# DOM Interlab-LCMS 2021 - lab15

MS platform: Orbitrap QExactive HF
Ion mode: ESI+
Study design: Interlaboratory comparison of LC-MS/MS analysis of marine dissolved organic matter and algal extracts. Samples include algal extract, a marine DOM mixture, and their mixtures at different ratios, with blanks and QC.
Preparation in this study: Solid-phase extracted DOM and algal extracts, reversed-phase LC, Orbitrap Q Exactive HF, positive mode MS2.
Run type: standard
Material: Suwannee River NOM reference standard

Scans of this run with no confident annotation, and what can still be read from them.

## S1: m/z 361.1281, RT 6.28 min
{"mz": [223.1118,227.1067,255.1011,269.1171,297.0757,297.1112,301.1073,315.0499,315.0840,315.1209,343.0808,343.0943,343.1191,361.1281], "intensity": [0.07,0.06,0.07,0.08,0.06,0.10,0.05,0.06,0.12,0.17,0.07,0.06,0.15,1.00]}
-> Composition C19H21O7+; not identified further.

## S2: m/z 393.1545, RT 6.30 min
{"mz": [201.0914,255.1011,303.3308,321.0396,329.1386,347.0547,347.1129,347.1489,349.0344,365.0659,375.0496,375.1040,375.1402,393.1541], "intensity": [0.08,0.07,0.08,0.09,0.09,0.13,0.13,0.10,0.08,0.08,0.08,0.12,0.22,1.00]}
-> Ion formula probably C20H25O8+.

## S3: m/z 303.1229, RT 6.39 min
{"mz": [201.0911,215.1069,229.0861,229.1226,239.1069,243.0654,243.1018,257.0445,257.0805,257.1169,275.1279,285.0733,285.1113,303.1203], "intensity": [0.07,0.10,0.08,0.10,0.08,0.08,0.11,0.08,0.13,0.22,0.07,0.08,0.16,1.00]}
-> Neutral losses: CO to 275.1279, C2H4O2 to 243.1018, CH2O2 + H2O to 239.1069, C2H2O3 to 229.1226. No confident formula. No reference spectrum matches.

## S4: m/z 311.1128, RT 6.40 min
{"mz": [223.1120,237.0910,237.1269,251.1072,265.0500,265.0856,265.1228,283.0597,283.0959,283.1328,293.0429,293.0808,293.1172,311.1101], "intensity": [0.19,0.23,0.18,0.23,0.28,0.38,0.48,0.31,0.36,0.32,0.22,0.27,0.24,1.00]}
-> Ion formula probably C15H19O7+. The call may need more than this one scan.

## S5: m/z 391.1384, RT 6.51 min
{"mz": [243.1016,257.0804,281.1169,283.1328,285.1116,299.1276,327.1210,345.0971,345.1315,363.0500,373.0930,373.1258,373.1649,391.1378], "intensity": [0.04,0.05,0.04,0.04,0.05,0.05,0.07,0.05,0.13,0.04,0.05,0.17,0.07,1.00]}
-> Neutral losses: C2H6O to 345.0971. No confident formula. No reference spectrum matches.

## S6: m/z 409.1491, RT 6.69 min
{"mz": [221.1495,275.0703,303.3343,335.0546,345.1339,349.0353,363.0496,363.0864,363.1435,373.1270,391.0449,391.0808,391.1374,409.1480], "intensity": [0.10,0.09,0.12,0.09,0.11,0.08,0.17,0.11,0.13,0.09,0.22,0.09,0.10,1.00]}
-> Neutral losses: CH2O2 + H2O to 345.1339. No confident formula. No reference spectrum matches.

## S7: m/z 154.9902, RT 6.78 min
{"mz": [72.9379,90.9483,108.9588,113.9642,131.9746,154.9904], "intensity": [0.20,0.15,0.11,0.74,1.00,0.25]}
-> Reads as inorganic or metal-containing ion.

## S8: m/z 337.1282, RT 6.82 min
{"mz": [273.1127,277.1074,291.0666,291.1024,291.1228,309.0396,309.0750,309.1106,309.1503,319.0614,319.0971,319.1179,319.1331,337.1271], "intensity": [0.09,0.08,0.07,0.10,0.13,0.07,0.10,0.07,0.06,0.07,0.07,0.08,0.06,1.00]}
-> Neutral losses: H2O to 319.1179, CH2O2 to 291.1228, C2H4O2 to 277.1074, CH2O2 + H2O to 273.1127. No confident formula. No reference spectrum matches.

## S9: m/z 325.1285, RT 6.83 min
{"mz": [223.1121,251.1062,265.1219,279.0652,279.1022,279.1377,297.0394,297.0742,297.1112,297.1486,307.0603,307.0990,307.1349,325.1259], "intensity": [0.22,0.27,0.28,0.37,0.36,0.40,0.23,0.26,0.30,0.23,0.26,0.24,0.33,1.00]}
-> Composition C16H21O7+; not identified further. Another ion of the same compound would help confirm this.

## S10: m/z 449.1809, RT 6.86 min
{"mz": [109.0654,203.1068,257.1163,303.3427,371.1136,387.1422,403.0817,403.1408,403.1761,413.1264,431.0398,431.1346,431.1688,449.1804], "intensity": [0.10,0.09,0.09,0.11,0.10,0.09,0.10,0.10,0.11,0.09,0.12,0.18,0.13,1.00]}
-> Ion formula probably C23H29O9+.
Peak formulas, by exact mass: 109.0654 C7H9O+ | 203.1068 C13H15O2+ | 371.1136 C20H19O7+ (C3H10O2 lost) | 403.1408 C21H23O8+ (C2H6O lost) | 403.1761 C22H27O7+ (CH2O2 lost) | 449.1804 C23H29O9+ precursor

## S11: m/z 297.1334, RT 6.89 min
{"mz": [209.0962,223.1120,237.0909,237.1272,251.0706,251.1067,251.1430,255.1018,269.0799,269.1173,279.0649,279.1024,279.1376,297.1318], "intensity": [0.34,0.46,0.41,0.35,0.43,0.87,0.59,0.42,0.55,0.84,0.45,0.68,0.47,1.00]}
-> Composition C15H21O6+; not identified further. Another ion of the same compound would help confirm this.

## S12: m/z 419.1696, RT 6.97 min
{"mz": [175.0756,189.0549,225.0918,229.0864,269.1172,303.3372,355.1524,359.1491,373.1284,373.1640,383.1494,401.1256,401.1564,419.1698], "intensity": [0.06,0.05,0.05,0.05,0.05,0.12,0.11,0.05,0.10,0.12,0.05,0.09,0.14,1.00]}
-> Composition C22H27O8+; not identified further.

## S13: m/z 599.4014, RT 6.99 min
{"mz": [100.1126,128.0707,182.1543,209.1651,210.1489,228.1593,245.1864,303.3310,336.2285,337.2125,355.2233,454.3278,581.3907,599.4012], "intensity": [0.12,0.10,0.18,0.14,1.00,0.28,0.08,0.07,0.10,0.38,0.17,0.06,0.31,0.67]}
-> [M+H]+ of C30H54N4O8; a weak lead is O=C(O)CCCCCNC(=O)CCCCCNC(=O)CCCCCNC(=O)CCCCCNC(=O)CCCCC(=O)O or something close to it. Likely class: Fatty Acyls.
Chance of each structure for C30H54N4O8 [M+H]+: O=C(O)CCCCCNC(=O)CCCCCNC(=O)CCCCCNC(=O)CCCCCNC(=O)CCCCC(=O)O 13% | something else 87%
Peak formulas, by exact mass: 100.1126 C6H14N+ | 128.0707 C6H10NO2+ | 182.1543 C11H20NO+ | 209.1651 C12H21N2O+ | 210.1489 C12H20NO2+ | 245.1864 C12H25N2O3+ | 336.2285 C18H30N3O3+ | 337.2125 C18H29N2O4+ | 355.2233 C18H31N2O5+ | 454.3278 C24H44N3O5+ | 599.4012 C30H55N4O8+ precursor

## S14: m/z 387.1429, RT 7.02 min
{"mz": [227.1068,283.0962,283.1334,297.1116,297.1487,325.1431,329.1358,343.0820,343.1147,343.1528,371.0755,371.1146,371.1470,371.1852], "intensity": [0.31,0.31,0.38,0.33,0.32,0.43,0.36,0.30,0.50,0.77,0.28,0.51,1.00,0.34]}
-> Ion formula probably C21H23O7+. Another ion of the same compound would help confirm this.

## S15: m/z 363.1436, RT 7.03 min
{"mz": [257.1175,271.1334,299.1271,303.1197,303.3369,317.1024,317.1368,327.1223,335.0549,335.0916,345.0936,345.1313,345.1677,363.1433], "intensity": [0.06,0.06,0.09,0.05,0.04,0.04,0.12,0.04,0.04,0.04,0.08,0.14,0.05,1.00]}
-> C19H23O7+; most likely C19H22O7 as [M+H]+. No structure assigned.

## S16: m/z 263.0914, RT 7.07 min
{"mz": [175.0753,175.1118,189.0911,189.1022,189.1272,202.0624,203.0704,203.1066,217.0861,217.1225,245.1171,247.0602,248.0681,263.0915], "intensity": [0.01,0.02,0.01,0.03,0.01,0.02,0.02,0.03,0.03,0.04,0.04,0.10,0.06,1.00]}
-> Composition C14H15O5+; not identified further.

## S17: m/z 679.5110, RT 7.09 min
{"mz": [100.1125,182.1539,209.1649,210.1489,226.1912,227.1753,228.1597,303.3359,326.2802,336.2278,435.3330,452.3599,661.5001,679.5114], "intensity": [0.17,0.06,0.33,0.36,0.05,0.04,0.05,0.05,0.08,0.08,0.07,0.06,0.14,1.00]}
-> [M+H]+ of C36H66N6O6; a weak lead is O=C1CCCCC(=O)NCCCCCCNC(=O)CCCCC(=O)NCCCCCCNC(=O)CCCCC(=O)NCCCCCCN1 or something close to it. Likely class: Lactams.
Chance of each structure for C36H66N6O6 [M+H]+: O=C1CCCCC(=O)NCCCCCCNC(=O)CCCCC(=O)NCCCCCCNC(=O)CCCCC(=O)NCCCCCCN1 35% | something else 65%
Peak formulas, by exact mass: 100.1125 C6H14N+ | 182.1539 C11H20NO+ | 209.1649 C12H21N2O+ | 210.1489 C12H20NO2+ | 228.1597 C12H22NO3+ | 452.3599 C24H46N5O3+ | 679.5114 C36H67N6O6+ precursor

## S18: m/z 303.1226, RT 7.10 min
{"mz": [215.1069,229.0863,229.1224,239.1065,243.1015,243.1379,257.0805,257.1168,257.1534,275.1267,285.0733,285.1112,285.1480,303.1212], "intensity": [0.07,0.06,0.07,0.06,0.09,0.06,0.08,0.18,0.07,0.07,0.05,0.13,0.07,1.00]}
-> Neutral losses: C2H4O2 to 243.1015, CH2O2 + H2O to 239.1065, C2H2O3 to 229.1224. No confident formula. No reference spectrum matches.

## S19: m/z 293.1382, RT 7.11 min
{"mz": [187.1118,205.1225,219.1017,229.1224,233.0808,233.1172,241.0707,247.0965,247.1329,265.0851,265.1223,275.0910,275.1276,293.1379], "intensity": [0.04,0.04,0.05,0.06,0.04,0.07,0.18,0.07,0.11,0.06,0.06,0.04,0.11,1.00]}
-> Composition C16H21O5+; not identified further.

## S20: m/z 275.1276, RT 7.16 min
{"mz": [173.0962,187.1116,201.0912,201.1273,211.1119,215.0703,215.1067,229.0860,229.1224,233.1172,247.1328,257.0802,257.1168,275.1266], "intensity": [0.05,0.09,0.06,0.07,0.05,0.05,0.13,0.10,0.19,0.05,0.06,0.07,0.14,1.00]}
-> Neutral losses: CH2O2 to 229.1224, C2H6O to 229.0860, C2H4O2 to 215.1067, C2H2O3 to 201.1273. No confident formula. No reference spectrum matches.

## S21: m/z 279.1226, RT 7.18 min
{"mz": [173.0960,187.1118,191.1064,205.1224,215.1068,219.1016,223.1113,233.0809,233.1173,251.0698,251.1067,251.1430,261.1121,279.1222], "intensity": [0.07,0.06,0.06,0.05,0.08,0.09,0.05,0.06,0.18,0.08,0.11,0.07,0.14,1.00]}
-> Neutral losses: H2O to 261.1121, CH2O2 to 233.1173, C2H4O2 to 219.1016, CH2O2 + H2O to 215.1068. No confident formula. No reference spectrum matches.

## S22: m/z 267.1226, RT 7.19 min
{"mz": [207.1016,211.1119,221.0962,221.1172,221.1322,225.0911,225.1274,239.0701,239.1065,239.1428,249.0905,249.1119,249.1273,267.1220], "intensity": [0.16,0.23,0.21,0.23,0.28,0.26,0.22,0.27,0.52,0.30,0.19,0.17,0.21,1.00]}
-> Reads as calcium adduct ion (CaC12H23N2S+).

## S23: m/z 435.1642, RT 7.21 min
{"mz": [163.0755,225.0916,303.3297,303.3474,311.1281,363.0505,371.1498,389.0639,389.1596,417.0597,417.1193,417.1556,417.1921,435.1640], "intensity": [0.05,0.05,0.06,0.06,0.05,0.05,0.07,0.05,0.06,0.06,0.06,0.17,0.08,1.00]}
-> Neutral losses: H2O to 417.1556, CH2O2 to 389.1596, CH2O2 + H2O to 371.1498. No confident formula. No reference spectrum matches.

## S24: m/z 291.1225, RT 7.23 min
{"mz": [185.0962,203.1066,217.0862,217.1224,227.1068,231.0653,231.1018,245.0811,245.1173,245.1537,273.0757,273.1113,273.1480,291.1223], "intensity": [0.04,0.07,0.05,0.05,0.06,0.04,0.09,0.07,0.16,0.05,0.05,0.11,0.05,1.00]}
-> C16H19O5+; most likely C16H18O5 as [M+H]+. No structure assigned.
Peak formulas, by exact mass: 185.0962 C13H13O+ | 203.1066 C13H15O2+ (C3H4O3 lost) | 217.0862 C13H13O3+ (C3H6O2 lost) | 217.1224 C14H17O2+ (C2H2O3 lost) | 227.1068 C15H15O2+ (CH2O2 + H2O lost) | 231.0653 C13H11O4+ (C3H8O lost) | 231.1018 C14H15O3+ (C2H4O2 lost) | 245.0811 C14H13O4+ (C2H6O lost) | 245.1173 C15H17O3+ (CH2O2 lost) | 291.1223 C16H19O5+ precursor

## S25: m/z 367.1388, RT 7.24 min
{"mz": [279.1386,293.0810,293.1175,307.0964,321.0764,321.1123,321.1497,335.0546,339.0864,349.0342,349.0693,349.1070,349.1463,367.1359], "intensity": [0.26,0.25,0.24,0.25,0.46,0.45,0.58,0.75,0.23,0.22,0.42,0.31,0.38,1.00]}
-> Ion formula probably C18H23O8+. The call may need more than this one scan.

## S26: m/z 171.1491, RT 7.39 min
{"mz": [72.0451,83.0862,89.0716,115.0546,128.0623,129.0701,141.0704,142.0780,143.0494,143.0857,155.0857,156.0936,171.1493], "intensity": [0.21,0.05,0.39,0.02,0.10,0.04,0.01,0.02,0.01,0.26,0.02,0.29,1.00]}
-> Tentatively 3-Cyclohexyl-1,1-dimethylurea, CN(C)C(=O)NC1CCCCC1 (C9H18N2O, [M+H]+).
Chance of each structure for C9H18N2O [M+H]+: 3-Cyclohexyl-1,1-dimethylurea, CN(C)C(=O)NC1CCCCC1 53% | something else 47%
Peak formulas, by exact mass: 72.0451 C3H6NO+ (C6H13N lost) | 83.0862 C6H11+ (C3H8N2O lost) | 89.0716 C3H9N2O+ (C6H10 lost) | 171.1493 C9H19N2O+ precursor

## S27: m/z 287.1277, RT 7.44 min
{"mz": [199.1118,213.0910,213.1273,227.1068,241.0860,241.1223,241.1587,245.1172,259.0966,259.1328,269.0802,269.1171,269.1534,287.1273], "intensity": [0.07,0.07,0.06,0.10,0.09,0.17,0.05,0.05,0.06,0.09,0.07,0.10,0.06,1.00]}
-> Neutral losses: CO to 259.1328, CH2O2 to 241.1223, C2H6O to 241.0860, C2H4O2 to 227.1068. No confident formula. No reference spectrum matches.

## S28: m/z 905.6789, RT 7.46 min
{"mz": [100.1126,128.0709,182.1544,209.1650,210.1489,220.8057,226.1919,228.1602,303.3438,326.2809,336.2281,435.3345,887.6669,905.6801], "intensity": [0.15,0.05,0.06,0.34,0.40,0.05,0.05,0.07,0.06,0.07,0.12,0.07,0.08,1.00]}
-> C48H89N8O8+; most likely C48H88N8O8 as [M+H]+. No structure assigned.
Chance of each structure for C48H88N8O8 [M+H]+: O=C1CCCCC(=O)NCCCCCCNC(=O)CCCCC(=O)NCCCCCCNC(=O)CCCCC(=O)NCCCCCCNC(=O)CCCCC(=O)NCCCCCCN1 43% | something else 57%
Peak formulas, by exact mass: 100.1126 C6H14N+ | 128.0709 C6H10NO2+ | 182.1544 C11H20NO+ | 209.1650 C12H21N2O+ | 210.1489 C12H20NO2+ | 226.1919 C12H24N3O+ | 228.1602 C12H22NO3+ | 326.2809 C18H36N3O2+ | 905.6801 C48H89N8O8+ precursor

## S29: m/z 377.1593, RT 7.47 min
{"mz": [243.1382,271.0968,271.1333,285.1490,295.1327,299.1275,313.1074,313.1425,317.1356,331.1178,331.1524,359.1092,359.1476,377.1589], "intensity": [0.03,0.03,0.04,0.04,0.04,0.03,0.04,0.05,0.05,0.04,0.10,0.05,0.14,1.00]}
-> Composition C20H25O7+; not identified further.
